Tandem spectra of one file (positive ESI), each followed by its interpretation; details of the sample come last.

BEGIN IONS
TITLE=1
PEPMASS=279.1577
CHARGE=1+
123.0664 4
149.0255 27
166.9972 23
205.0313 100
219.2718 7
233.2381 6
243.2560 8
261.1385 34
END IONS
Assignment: Ion formula C16H23O4+; adduct and structure open. A better scan would help confirm this. Much of the strong signal is not assigned to this ion. Elutes at 883 s.

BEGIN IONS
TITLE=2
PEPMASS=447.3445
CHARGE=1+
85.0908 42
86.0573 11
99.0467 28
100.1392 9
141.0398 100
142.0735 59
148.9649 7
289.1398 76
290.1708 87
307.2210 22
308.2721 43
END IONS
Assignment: Ion formula probably C28H47O4+. A better scan would help confirm this. Much of the strong signal is not assigned to this ion. Elutes at 906 s.

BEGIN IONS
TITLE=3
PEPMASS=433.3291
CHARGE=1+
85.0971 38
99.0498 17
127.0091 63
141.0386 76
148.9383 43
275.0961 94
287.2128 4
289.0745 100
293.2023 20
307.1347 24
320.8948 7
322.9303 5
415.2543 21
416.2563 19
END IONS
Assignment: Ion formula probably C27H45O4+. A better scan would help confirm this. Much of the strong signal is not assigned to this ion. Elutes at 911 s.

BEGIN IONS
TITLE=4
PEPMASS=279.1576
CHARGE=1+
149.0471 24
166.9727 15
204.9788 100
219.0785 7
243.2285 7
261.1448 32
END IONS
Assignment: Ion formula C16H23O4+; adduct and structure open. A better scan would help confirm this. Much of the strong signal is not assigned to this ion. Elutes at 914 s.

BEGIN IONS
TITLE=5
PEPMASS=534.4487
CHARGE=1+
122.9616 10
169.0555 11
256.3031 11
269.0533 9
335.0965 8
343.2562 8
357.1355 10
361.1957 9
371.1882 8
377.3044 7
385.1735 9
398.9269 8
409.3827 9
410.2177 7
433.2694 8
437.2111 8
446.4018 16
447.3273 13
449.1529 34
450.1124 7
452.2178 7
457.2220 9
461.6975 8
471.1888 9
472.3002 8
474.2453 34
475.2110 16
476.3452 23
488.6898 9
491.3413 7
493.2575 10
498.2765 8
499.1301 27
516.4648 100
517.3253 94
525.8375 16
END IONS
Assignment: Ion formula probably C33H60NO4+. A better scan would help confirm this. Much of the strong signal is not assigned to this ion. Elutes at 917 s.

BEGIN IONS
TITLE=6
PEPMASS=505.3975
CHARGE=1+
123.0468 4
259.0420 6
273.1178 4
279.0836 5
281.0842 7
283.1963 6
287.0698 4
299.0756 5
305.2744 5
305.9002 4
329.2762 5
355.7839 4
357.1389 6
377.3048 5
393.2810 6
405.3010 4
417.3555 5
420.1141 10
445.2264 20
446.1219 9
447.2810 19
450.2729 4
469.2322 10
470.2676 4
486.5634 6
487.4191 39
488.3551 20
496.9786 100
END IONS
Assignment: Ion formula probably C30H53N2O4+. A better scan would help confirm this. Much of the strong signal is not assigned to this ion. Elutes at 930 s.

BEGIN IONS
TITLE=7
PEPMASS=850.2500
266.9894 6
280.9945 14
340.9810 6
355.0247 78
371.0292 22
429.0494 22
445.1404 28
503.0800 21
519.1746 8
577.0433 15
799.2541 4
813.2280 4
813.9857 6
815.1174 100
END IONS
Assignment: Reads as siloxane background ion. A better scan would help confirm this. Elutes at 934 s.

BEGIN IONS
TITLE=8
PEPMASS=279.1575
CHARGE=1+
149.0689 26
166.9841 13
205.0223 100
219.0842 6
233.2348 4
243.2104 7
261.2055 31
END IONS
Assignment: Ion formula C16H23O4+; adduct and structure open. A better scan would help confirm this. Much of the strong signal is not assigned to this ion. Elutes at 941 s.

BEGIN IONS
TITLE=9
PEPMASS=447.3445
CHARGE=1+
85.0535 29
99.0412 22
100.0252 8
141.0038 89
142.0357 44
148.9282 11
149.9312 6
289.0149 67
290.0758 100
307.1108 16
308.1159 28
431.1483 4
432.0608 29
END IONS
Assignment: Ion formula probably C28H47O4+. A better scan would help confirm this. Much of the strong signal is not assigned to this ion. Elutes at 973 s.

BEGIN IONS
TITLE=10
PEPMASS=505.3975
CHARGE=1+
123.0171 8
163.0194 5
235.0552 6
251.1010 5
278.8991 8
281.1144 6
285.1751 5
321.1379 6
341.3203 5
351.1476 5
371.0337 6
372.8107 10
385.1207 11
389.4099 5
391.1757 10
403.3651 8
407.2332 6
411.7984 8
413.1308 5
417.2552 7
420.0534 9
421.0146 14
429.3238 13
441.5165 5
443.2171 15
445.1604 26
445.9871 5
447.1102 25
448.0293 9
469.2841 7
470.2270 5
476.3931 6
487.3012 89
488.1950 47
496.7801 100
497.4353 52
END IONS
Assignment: Ion formula probably C30H53N2O4+. A better scan would help confirm this. Much of the strong signal is not assigned to this ion. Elutes at 975 s.

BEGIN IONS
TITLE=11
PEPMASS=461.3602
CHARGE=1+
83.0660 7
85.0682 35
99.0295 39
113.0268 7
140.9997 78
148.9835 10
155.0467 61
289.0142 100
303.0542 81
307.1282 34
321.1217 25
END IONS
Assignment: Ion formula probably C29H49O4+. A better scan would help confirm this. Much of the strong signal is not assigned to this ion. Elutes at 978 s.

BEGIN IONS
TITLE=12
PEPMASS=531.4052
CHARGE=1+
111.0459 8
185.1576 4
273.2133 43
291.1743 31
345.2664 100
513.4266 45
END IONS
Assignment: Ion formula probably C30H59O5S+. A better scan would help confirm this. Elutes at 980 s.

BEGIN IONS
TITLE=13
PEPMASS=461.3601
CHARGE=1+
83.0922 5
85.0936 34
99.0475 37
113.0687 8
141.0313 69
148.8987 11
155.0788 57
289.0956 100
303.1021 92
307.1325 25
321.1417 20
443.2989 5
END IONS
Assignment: Ion formula probably C29H49O4+. A better scan would help confirm this. Much of the strong signal is not assigned to this ion. Elutes at 999 s.

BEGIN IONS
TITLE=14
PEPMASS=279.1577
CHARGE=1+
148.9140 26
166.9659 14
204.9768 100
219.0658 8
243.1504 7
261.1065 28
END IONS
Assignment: Ion formula C16H23O4+; adduct and structure open. A better scan would help confirm this. Much of the strong signal is not assigned to this ion. Elutes at 1002 s.

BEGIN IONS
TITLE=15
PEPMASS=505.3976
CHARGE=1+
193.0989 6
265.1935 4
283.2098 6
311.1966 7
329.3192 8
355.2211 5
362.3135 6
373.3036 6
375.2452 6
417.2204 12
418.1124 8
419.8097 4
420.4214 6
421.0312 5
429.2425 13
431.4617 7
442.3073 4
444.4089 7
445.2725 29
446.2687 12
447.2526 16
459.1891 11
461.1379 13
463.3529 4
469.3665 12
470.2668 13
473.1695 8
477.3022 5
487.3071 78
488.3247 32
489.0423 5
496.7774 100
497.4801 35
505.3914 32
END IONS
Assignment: Ion formula probably C30H53N2O4+. A better scan would help confirm this. Much of the strong signal is not assigned to this ion. Elutes at 1007 s.

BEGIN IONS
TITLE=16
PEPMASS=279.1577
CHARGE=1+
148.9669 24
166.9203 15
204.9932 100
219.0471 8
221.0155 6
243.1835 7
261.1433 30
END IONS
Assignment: Ion formula C16H23O4+; adduct and structure open. A better scan would help confirm this. Much of the strong signal is not assigned to this ion. Elutes at 1024 s.

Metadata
Acquired on: LTQ Velos ETD
Study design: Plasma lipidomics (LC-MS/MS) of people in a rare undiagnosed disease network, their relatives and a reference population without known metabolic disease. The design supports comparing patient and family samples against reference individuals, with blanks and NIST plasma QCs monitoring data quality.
Method: LC-MS/MS lipidomics positive mode
Run type: blank
Data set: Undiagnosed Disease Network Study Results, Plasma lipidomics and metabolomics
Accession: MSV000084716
